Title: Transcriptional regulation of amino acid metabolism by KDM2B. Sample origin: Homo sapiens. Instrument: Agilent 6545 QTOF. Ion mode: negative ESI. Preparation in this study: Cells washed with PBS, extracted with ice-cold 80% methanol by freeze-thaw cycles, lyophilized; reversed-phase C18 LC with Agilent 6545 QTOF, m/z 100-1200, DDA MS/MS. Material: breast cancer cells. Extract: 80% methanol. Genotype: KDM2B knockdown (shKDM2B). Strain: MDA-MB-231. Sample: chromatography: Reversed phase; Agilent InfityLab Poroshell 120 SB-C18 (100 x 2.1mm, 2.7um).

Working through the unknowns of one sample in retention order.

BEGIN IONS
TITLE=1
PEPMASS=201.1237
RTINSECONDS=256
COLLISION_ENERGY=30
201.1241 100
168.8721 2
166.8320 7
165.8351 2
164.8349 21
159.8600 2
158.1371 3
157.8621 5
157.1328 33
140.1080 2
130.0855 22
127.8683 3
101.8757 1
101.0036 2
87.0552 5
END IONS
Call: Mass differences fit CO2 to 157.1328.

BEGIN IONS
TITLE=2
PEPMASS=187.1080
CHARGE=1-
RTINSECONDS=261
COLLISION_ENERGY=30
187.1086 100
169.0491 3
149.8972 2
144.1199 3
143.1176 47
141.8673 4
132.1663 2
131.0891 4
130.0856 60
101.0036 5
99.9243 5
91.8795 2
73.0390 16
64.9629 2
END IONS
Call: Mass differences fit CO2 to 143.1176.

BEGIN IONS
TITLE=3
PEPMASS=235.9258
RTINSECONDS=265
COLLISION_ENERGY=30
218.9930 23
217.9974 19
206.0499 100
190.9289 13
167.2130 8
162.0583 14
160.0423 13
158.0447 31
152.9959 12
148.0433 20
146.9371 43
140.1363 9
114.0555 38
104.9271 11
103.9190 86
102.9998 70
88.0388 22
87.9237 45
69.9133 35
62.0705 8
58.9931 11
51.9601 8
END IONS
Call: Reads as inorganic or metal-containing ion. This scan alone may not settle the call.
